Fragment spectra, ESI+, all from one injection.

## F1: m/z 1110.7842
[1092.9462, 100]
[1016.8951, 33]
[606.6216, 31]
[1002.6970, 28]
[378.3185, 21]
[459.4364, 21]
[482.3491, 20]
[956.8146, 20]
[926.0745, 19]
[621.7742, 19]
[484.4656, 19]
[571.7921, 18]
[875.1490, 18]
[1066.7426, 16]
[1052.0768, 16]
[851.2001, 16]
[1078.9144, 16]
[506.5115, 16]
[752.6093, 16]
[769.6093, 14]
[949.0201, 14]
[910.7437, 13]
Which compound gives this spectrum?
Best ion formula, uncertain: C58H112NO18+. Eluted at 61.3 min.

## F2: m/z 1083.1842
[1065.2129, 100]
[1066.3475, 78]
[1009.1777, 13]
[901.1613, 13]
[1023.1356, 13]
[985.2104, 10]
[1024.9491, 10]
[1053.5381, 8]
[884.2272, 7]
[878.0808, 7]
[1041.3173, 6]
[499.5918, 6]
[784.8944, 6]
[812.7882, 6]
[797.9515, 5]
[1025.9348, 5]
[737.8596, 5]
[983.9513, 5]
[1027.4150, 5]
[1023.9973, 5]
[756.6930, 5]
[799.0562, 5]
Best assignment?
Losses from the precursor: C2H2O3 to 1009.1777, H3PO4 to 985.2104. Eluted at 77.9 min.

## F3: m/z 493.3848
[381.2604, 100] C20H38NaO5+
[493.3850, 78] C28H54NaO5+ precursor
[269.1351, 27] C12H22NaO5+
[437.1861, 4]
[223.1295, 3]
[381.1290, 3]
[109.1010, 2]
[123.1166, 2]
[95.0855, 2]
[97.1011, 1]
[111.1167, 1]
Best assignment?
Ion C28H54NaO5+, likely [M+Na]+ of C28H54O5; structure open. Confidence 0.81. Eluted at 54.5 min.
Possible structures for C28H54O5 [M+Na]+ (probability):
  2-ethylhexyl 6-[6-(2-ethylhexoxy)-6-oxohexoxy]hexanoate, CCCCC(CC)COC(=O)CCCCCOCCCCCC(=O)OCC(CC)CCCC: 0.21
  CCCCC(CC)COC(=O)CC(OCC(CC)CCCC)C(=O)OCC(CC)CCCC (in silico): 0.03
  other: 0.76

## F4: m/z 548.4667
[531.4360, 100] C34H59O4+ loss of NH3
[530.5006, 86]
[475.4531, 80] C32H59O2+ loss of C2H3NO2
[512.5679, 26]
[488.4347, 19]
[471.4233, 17]
[362.2674, 15] C22H36NO3+
[513.5020, 14]
[490.3842, 13] C30H52NO4+ loss of C4H10
[461.4456, 12]
[527.8545, 11]
[474.4643, 10] C32H60NO+ loss of C2H2O3
[476.4058, 10] C30H54NO3+ loss of C4H8O
[532.1161, 9]
[489.4098, 9]
[519.1272, 8]
[380.3357, 7]
[306.2697, 7]
[491.4813, 7]
[419.3990, 6]
[514.5168, 6]
[447.4653, 6]
Which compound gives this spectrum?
Best ion formula, uncertain: C34H62NO4+. Confidence 0.57. Eluted at 78.9 min.

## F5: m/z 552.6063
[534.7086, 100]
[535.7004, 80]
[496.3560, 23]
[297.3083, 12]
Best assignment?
Best ion formula, uncertain: C37H78NO+. Eluted at 87.1 min.

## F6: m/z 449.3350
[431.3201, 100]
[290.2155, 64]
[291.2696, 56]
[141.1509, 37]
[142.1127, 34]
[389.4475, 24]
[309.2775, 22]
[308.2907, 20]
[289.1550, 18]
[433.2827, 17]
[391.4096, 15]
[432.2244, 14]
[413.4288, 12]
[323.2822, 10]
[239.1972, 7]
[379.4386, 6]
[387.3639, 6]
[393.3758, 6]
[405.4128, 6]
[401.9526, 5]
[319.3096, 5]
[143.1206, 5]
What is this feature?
Best ion formula, uncertain: C26H45N2O4+. Eluted at 84.9 min.

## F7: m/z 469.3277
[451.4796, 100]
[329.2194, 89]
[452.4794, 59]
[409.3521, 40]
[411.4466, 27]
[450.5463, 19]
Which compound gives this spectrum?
Best ion formula, uncertain: C28H46NaO4+. Another ion of the same compound would help confirm this. Eluted at 81.5 min.

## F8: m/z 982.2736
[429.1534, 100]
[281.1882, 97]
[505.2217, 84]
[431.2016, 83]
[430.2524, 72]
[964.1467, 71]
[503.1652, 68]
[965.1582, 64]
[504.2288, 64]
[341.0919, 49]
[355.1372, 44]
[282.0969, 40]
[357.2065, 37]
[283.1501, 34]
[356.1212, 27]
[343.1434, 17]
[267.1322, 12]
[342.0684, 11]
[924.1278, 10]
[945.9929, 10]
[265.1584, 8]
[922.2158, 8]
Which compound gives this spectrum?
Likely siloxane background ion. This scan alone may not settle the call. Confidence 0.93. Eluted at 67.5 min.

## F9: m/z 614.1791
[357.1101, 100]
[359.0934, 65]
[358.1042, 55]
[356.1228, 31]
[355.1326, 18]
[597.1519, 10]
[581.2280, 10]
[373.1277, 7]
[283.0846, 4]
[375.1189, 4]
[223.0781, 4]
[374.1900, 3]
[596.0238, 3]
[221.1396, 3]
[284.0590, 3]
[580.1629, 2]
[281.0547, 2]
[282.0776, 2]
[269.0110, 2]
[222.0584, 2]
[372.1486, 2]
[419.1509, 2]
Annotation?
Losses from the precursor: NH3 to 597.1519. Candidate ion formulas, none certain: C29H32N3O10S+, score 0.11. Eluted at 59.2 min.

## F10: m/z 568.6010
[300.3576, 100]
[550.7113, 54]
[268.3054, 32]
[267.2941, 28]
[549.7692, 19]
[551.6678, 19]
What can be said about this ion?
Best ion formula, uncertain: C37H78NO2+. Eluted at 62.6 min.

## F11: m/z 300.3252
[283.3007, 100] C19H39O+ loss of NH3
[272.3022, 24]
[284.1599, 20]
[200.2172, 12]
[220.1887, 9]
[255.1849, 6]
[160.1917, 5]
[162.2073, 4]
[175.1176, 3]
[100.1327, 2]
What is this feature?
Best ion formula, uncertain: C19H42NO+. Confidence 0.80. Eluted at 68.8 min.

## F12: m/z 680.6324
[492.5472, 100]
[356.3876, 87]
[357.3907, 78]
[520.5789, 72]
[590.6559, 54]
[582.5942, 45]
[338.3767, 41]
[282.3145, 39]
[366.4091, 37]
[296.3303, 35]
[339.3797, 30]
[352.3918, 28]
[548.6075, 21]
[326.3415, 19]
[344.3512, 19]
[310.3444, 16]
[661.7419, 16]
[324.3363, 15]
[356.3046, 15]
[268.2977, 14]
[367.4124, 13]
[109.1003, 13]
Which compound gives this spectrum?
Unknown. Eluted at 72.8 min.

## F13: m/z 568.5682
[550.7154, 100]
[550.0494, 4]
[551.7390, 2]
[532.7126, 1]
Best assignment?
Likely inorganic or metal-containing ion. Confidence 0.80. Eluted at 60.7 min.

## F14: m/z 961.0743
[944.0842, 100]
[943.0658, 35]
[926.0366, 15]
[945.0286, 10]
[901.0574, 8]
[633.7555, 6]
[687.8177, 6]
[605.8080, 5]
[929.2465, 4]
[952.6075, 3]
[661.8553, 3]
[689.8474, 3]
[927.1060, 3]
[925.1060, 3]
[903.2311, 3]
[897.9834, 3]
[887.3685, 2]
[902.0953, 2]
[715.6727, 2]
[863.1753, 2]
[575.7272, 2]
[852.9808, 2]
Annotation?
Losses from the precursor: H2O to 943.0658, H2O + NH3 to 926.0366. Eluted at 75.2 min.

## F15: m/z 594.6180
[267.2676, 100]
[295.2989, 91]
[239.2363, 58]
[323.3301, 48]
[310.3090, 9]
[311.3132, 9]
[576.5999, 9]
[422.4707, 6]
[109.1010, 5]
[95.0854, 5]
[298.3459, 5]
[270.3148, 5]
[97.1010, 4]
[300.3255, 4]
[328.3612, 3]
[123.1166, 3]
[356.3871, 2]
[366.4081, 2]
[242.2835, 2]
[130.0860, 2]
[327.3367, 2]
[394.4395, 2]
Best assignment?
Candidate ion formulas, none certain: C39H80NO2+, score 0.58. Top candidate: [M+H]+ of C39H79NO2. Under C39H80NO2+: fragments: 422.4707 C29H60N+, 323.3301 C22H43O+, 310.3090 C20H40NO+, 298.3459 C20H44N+, 295.2989 C20H39O+, 270.3148 C18H40N+, 267.2676 C18H35O+, 239.2363 C16H31O+, 109.1010 C8H13+, 95.0854 C7H11+. Eluted at 66.0 min.

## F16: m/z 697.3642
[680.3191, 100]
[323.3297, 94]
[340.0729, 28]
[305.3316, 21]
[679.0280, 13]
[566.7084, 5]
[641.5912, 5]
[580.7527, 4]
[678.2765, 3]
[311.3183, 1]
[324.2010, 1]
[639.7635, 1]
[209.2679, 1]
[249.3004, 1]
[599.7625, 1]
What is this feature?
Candidate ion formulas, none certain: C32H57O16+, score 0.14. Eluted at 61.3 min.

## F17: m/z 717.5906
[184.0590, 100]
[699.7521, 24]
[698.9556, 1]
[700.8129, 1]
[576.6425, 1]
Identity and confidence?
Best ion formula, uncertain: C40H82N2O6P+. Eluted at 54.0 min.

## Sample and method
Sample origin: Homo sapiens
MS platform: LTQ Orbitrap Velos
Time: 12 h
Method: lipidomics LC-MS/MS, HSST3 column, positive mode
Material: primary lung fibroblasts
Treatment: mock infection (control)
Dataset: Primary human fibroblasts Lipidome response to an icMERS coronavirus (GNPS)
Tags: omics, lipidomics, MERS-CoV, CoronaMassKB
